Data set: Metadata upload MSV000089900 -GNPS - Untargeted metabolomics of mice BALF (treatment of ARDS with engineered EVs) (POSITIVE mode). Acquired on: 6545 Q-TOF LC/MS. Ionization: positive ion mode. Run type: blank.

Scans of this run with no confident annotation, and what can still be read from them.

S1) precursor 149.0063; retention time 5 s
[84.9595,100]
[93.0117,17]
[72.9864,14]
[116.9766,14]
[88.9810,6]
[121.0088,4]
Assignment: Reads as inorganic or metal-containing ion. Estimated probability 0.80.

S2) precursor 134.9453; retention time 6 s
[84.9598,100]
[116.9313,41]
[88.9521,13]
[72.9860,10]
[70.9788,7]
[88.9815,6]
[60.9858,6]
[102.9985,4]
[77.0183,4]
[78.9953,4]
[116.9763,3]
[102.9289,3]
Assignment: Reads as inorganic or metal-containing ion. Estimated probability 0.80.

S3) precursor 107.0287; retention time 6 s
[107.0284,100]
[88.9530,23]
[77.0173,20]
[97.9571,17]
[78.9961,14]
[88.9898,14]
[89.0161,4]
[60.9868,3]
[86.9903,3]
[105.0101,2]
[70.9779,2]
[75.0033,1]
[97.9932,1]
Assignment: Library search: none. No confident formula. Losses from the precursor: C2H4 to 78.9961, CH2O to 77.0173, C2H6O to 60.9868.

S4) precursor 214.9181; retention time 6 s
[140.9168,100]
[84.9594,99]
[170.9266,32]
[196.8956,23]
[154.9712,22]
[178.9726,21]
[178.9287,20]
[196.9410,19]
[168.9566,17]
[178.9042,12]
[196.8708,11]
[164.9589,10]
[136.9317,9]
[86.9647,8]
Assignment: Reads as inorganic or metal-containing ion. Estimated probability 0.80.

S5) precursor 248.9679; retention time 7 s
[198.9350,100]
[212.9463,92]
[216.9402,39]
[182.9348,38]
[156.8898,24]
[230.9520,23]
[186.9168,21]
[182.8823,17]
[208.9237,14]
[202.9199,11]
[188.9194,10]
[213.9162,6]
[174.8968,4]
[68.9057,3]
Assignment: Reads as inorganic or metal-containing ion. Estimated probability 0.80.

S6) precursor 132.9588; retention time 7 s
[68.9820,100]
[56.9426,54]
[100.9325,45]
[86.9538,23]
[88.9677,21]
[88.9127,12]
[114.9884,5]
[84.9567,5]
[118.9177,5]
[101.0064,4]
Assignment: Reads as inorganic or metal-containing ion. Estimated probability 0.80.

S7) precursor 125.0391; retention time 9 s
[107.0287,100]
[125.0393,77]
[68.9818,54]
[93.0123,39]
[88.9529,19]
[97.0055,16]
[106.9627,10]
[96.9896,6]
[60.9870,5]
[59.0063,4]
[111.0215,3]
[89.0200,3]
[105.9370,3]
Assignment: Reads as aluminium adduct ion (AlC2H10O4+). Estimated probability 0.79.

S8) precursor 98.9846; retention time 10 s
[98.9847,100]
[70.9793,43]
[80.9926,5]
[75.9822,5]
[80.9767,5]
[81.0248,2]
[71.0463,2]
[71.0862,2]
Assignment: Reads as inorganic or metal-containing ion. Estimated probability 0.80.

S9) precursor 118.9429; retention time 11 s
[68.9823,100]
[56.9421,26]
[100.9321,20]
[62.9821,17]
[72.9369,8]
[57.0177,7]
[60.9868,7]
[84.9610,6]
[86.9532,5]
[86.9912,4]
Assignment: Reads as inorganic or metal-containing ion. Estimated probability 0.80.

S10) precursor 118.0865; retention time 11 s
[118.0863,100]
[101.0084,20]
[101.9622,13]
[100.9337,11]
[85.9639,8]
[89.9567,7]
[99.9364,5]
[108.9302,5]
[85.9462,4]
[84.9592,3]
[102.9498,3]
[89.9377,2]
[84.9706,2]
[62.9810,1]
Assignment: Best ion formula, uncertain: C5H12NO2+.

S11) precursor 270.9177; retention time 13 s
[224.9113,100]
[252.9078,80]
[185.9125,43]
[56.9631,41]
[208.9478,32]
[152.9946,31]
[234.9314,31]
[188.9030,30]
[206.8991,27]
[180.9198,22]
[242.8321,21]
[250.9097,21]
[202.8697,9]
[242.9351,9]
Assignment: Reads as inorganic or metal-containing ion. This scan alone may not settle the call. Estimated probability 0.76.

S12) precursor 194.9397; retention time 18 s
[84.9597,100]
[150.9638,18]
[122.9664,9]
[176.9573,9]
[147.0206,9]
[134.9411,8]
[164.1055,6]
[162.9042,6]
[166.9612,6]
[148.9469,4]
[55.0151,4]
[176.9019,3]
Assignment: Reads as inorganic or metal-containing ion. Estimated probability 0.80.

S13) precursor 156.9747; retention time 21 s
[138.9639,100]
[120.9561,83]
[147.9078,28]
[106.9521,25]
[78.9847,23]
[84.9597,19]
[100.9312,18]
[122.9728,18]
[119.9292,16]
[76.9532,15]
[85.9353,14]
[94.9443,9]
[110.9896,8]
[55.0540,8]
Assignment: Reads as inorganic or metal-containing ion. This scan alone may not settle the call. Estimated probability 0.76.

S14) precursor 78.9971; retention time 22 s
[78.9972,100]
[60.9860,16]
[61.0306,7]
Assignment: Reads as inorganic or metal-containing ion. This scan alone may not settle the call. Estimated probability 0.78.

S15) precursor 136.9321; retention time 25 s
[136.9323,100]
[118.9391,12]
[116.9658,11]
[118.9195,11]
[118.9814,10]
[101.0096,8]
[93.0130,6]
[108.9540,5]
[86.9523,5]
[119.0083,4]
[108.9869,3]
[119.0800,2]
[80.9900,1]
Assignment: Reads as inorganic or metal-containing ion. This scan alone may not settle the call. Estimated probability 0.77.
